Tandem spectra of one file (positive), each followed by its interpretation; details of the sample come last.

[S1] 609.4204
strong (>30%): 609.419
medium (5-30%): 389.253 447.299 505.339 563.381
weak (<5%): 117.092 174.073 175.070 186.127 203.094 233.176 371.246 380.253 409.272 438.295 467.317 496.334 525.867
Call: Precursor loses C2H6O to 563.381. Small ions: 117.092 C6H13O2+. Formula: undetermined. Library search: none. RT = 10.4 min

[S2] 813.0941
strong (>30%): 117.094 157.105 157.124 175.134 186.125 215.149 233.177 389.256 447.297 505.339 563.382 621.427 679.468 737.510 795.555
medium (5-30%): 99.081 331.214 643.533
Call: Small ions: 157.124 C9H17O2+. Formula: undetermined. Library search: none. RT = 9.8 min

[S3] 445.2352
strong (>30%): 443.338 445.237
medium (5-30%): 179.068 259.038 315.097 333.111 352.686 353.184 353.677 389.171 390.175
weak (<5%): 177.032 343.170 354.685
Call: Tentative composition C20H39NaO7P+. RT = 11.3 min

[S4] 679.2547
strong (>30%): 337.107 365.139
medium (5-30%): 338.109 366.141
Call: Candidate ion formulas, none certain: C40H39O10+, score 0.16. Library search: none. RT = 10.8 min

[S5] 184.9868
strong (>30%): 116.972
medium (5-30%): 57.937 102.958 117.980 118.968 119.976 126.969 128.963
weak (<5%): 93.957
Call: Reads as inorganic or metal-containing ion. RT = 11.4 min

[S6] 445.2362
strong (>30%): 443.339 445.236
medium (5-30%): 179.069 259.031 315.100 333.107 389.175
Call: Tentative composition C20H39NaO7P+. Another ion of the same compound would help confirm this. Some main peaks are unassigned, so the spectrum may be mixed. RT = 10.4 min

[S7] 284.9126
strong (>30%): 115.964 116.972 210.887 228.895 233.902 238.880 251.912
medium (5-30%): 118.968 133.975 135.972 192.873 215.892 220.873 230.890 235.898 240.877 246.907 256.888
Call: Reads as inorganic or metal-containing ion. RT = 11.6 min

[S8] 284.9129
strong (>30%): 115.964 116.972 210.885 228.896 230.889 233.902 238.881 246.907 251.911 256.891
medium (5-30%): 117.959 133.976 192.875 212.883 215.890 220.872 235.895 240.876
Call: Reads as inorganic or metal-containing ion. RT = 11.0 min

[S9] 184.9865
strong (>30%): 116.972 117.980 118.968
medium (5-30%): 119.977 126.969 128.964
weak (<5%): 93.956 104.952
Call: Reads as inorganic or metal-containing ion. RT = 10.8 min

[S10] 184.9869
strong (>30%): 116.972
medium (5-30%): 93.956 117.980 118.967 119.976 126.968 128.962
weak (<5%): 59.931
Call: Reads as inorganic or metal-containing ion. RT = 11.0 min

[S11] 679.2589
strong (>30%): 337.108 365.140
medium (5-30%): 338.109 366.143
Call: Candidate ion formulas, none certain: C33H43O15+, score 0.28; C31H44NaO15+, score 0.11. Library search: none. RT = 10.2 min

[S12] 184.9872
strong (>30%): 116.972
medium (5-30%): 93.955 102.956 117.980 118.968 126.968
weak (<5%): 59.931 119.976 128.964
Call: Reads as inorganic or metal-containing ion. RT = 11.2 min

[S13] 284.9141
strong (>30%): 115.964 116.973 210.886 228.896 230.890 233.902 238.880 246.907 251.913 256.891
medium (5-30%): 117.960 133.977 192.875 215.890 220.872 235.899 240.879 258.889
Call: Reads as inorganic or metal-containing ion. RT = 10.5 min

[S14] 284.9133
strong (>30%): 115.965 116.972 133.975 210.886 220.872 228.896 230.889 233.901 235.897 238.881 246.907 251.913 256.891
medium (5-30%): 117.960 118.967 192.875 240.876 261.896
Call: Reads as inorganic or metal-containing ion. RT = 11.1 min

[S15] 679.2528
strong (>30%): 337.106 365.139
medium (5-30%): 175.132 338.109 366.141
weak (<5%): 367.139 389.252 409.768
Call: Candidate ion formulas, none certain: C33H44O13P+, score 0.11. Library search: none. RT = 11.7 min

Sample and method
Species: Homo sapiens
Instrument: maXis
Preparation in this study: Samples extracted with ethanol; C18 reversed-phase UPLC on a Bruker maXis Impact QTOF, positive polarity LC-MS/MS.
Clinical group: healthy late preterm infant
Material: feces
Method: C18 RP-UPLC maXis Impact positive mode
MassIVE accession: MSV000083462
